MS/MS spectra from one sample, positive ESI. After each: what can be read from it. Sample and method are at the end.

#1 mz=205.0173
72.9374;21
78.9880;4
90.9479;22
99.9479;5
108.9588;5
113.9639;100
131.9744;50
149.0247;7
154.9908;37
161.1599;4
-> Reads as inorganic or metal-containing ion. Observed at 20.9 min.

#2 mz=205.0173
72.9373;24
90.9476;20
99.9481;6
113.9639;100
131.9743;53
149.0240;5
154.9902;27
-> Reads as inorganic or metal-containing ion. Observed at 20.4 min.

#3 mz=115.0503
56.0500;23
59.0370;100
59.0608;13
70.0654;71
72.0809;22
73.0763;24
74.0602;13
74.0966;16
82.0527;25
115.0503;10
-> Best ion formula, uncertain: C4H7N2O2+. Observed at 21.8 min.

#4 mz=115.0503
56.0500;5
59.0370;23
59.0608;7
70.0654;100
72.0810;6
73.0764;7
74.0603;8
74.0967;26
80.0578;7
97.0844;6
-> Best ion formula, uncertain: C4H7N2O2+. Observed at 20.8 min.

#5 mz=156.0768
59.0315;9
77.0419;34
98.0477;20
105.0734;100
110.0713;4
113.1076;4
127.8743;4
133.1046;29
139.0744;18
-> Best ion formula, uncertain: C6H10N3O2+. This scan alone may not settle the call. Some main peaks are unassigned, so the spectrum may be mixed. Observed at 21.0 min.

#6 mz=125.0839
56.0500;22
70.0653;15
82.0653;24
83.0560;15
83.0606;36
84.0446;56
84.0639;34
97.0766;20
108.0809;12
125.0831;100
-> Low-mass fragments fit 108.0809 C7H10N+, 97.0766 C5H9N2+, 84.0446 C4H6NO+, 83.0606 C4H7N2+, 82.0653 C5H8N+, 70.0653 C4H8N+, 56.0500 C3H6N+. Often a marker: 84.0446 (glutamate or glutamine fragment), 70.0653 (proline immonium); isomers are possible. No confident formula. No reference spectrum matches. Observed at 21.9 min.

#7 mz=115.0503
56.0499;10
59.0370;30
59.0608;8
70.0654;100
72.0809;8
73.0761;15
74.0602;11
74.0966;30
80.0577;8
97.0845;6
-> Best ion formula, uncertain: C4H7N2O2+. Observed at 20.4 min.

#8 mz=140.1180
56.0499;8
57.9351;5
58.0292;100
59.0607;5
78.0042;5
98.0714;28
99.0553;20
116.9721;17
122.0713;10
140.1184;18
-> Best ion formula, uncertain: C7H14N3+. The call may need more than this one scan. Some main peaks are unassigned, so the spectrum may be mixed. Observed at 21.9 min.

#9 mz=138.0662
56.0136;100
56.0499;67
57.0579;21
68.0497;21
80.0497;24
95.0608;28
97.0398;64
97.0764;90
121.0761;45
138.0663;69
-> Best ion formula, uncertain: C6H8N3O+. Observed at 21.9 min.
Assigned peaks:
138.0663 precursor
97.0398 C4H5N2O+ (C2H3N lost)
95.0608 C5H7N2+ (HNCO lost)
80.0497 C5H6N+ (CH2N2O lost)
68.0497 C4H6N+ (C2H2N2O lost)
56.0499 C3H6N+ (C3H2N2O lost)
56.0136 C2H2NO+ (C4H6N2 lost)

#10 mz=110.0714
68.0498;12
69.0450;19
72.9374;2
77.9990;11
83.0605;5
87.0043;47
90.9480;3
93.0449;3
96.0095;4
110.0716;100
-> Best ion formula, uncertain: C5H8N3+. Observed at 20.6 min.

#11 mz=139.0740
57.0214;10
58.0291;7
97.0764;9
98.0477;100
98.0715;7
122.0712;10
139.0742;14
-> Low-mass fragments fit 122.0712 C6H8N3+, 98.0715 C4H8N3+, 97.0764 C5H9N2+. No confident formula. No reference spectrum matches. Observed at 21.7 min.

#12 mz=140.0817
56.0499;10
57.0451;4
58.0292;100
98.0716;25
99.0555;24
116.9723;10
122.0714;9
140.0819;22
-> C6H10N3O+; most likely C6H9N3O as [M+H]+. No structure assigned. Observed at 22.1 min.
Assigned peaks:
140.0819 precursor
122.0714 C6H8N3+ (H2O lost)
99.0555 C4H7N2O+ (C2H3N lost)
98.0716 C4H8N3+ (C2H2O lost)
58.0292 C2H4NO+ (C4H6N2 lost)
57.0451 C2H5N2+ (C4H5NO lost)
56.0499 C3H6N+ (C3H4N2O lost)
Possible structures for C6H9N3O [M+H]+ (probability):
2-methoxy-4,6-dimethyl-1,3,5-triazine, COc1nc(C)nc(C)n1: 0.15
other: 0.85

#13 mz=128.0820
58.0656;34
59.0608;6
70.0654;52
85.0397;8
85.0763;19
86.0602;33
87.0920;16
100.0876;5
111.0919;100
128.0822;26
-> Best ion formula, uncertain: C5H10N3O+. Observed at 21.9 min.
Assigned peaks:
128.0822 precursor
100.0876 C4H10N3+ (CO lost)
86.0602 C4H8NO+ (CH2N2 lost)
85.0763 C4H9N2+ (HNCO lost)
85.0397 C3H5N2O+ (C2H5N lost)
70.0654 C4H8N+ (CH2N2O lost)
59.0608 C2H7N2+ (C3H3NO lost)
58.0656 C3H8N+ (C2H2N2O lost)

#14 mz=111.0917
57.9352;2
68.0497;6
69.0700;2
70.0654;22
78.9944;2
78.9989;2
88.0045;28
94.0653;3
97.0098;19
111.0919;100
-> Ion formula C6H11N2+; adduct and structure open. Observed at 21.6 min.

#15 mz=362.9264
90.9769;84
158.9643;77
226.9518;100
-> Reads as inorganic or metal-containing ion. Observed at 22.5 min.

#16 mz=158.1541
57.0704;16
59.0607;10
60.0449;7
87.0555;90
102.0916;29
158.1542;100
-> C9H20NO+; most likely C9H19NO as [M+H]+. No structure assigned. Observed at 20.7 min.

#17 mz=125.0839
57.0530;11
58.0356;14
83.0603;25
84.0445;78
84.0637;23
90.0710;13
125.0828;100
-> Low-mass fragments fit 84.0445 C4H6NO+, 83.0603 C4H7N2+. Often a marker: 84.0445 (glutamate or glutamine fragment); isomers are possible. No confident formula. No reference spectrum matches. Observed at 20.7 min.

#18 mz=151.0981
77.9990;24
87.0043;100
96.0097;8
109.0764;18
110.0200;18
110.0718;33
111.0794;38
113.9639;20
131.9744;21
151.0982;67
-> Ion formula C7H11N4+; adduct and structure open. This scan alone may not settle the call. Observed at 20.9 min.

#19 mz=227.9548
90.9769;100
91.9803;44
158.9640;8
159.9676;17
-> Reads as inorganic or metal-containing ion. Observed at 22.4 min.

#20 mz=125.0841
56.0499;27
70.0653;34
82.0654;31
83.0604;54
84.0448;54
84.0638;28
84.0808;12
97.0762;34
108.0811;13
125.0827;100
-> Low-mass fragments fit 108.0811 C7H10N+, 97.0762 C5H9N2+, 84.0808 C5H10N+, 84.0448 C4H6NO+, 83.0604 C4H7N2+, 82.0654 C5H8N+, 70.0653 C4H8N+, 56.0499 C3H6N+. Often a marker: 84.0808 (lysine or pipecolate immonium), 84.0448 (glutamate or glutamine fragment), 70.0653 (proline immonium); isomers are possible. No confident formula. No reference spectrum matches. Observed at 21.1 min.

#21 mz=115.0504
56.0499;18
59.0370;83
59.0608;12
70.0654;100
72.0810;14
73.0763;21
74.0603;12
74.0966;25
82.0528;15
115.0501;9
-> Best ion formula, uncertain: C4H7N2O2+. Observed at 21.3 min.

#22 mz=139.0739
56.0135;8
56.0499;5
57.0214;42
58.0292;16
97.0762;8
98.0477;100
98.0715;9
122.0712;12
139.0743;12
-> Low-mass fragments fit 122.0712 C6H8N3+, 98.0715 C4H8N3+, 97.0762 C5H9N2+. No confident formula. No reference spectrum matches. Observed at 21.0 min.

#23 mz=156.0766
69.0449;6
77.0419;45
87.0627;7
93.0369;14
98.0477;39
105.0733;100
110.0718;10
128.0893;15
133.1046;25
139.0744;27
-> Best ion formula, uncertain: C6H10N3O2+. This scan alone may not settle the call. Some main peaks are unassigned, so the spectrum may be mixed. Observed at 20.7 min.

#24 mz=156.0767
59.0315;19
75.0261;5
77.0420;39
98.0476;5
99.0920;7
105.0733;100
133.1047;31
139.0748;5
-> Best ion formula, uncertain: C6H10N3O2+. Some main peaks are unassigned, so the spectrum may be mixed. Observed at 21.7 min.

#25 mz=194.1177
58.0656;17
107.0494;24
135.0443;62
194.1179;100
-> [M]+ of C11H16NO2; a weak lead is (4-carboxyphenyl)methyl-trimethylazanium, C[N+](C)(C)Cc1ccc(C(=O)O)cc1 or something close to it. Observed at 22.5 min.
Assigned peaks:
194.1179 precursor
135.0443 C8H7O2+ (C3H9N lost)
107.0494 C7H7O+ (C4H9NO lost)
58.0656 C3H8N+ (C8H8O2 lost)
Possible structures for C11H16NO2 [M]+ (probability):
(4-carboxyphenyl)methyl-trimethylazanium, C[N+](C)(C)Cc1ccc(C(=O)O)cc1: 0.35
(3-carboxyphenyl)methyl-trimethylazanium, C[N+](C)(C)Cc1cccc(C(=O)O)c1: 0.06
other: 0.59

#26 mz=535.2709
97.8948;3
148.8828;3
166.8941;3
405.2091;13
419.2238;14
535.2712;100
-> Best ion formula, uncertain: C33H35N4O3+. Observed at 21.3 min.
Assigned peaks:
535.2712 precursor
419.2238 C28H27N4+ (C5H8O3 lost)

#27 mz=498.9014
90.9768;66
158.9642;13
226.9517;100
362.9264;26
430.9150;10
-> Reads as inorganic or metal-containing ion. Observed at 22.4 min.

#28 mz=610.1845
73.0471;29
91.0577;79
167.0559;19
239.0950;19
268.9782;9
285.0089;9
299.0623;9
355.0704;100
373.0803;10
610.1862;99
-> Reads as siloxane background ion. Observed at 20.3 min.

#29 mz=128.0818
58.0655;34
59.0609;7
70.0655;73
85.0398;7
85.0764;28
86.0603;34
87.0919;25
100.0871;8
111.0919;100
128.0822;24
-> Best ion formula, uncertain: C5H10N3O+. Observed at 21.2 min.
Assigned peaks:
128.0822 precursor
100.0871 C4H10N3+ (CO lost)
86.0603 C4H8NO+ (CH2N2 lost)
85.0764 C4H9N2+ (HNCO lost)
85.0398 C3H5N2O+ (C2H5N lost)
70.0655 C4H8N+ (CH2N2O lost)
59.0609 C2H7N2+ (C3H3NO lost)
58.0655 C3H8N+ (C2H2N2O lost)

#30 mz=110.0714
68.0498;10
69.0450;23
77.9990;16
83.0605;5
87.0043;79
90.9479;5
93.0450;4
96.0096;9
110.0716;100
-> C5H8N3+; most likely C5H7N3 as [M+H]+. No structure assigned. Observed at 22.2 min.

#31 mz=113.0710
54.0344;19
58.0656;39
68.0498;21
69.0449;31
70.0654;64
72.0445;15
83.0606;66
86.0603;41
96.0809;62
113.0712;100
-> C5H9N2O+; most likely C5H8N2O as [M+H]+. No structure assigned. Observed at 20.7 min.
Assigned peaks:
113.0712 precursor
86.0603 C4H8NO+ (HCN lost)
83.0606 C4H7N2+ (CH2O lost)
72.0445 C3H6NO+ (C2H3N lost)
70.0654 C4H8N+ (HNCO lost)
69.0449 C3H5N2+ (C2H4O lost)
68.0498 C4H6N+ (CH3NO lost)
58.0656 C3H8N+ (C2HNO lost)
54.0344 C3H4N+ (C2H5NO lost)

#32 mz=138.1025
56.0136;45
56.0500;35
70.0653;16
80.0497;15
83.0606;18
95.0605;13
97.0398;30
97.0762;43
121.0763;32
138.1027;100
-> Ion formula C7H12N3+; adduct and structure open. Observed at 21.7 min.
Assigned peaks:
138.1027 precursor
121.0763 C7H9N2+ (NH3 lost)
97.0762 C5H9N2+ (C2H3N lost)
95.0605 C5H7N2+ (C2H5N lost)
83.0606 C4H7N2+ (C3H5N lost)
80.0497 C5H6N+ (C2H6N2 lost)
70.0653 C4H8N+ (C3H4N2 lost)
56.0500 C3H6N+ (C4H6N2 lost)

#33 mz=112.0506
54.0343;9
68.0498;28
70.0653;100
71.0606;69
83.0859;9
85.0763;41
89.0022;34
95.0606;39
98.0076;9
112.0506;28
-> Best ion formula, uncertain: C4H6N3O+. Observed at 21.2 min.

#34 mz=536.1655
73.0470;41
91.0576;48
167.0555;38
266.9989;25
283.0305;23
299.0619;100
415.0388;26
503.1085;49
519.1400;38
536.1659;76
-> Reads as siloxane background ion. Observed at 21.2 min.

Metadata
Species: Camellia sinensis
Acquired on: Thermo Q-Exactive Focus
Material: dark tea leaves
Time: 5 years storage
Treatment: Qingzhuan brick tea
Factory: Hubei Yangloudong Tea Industry Co. Ltd
Study: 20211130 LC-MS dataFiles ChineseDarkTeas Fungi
Keywords: Chinese dark teas, fungi
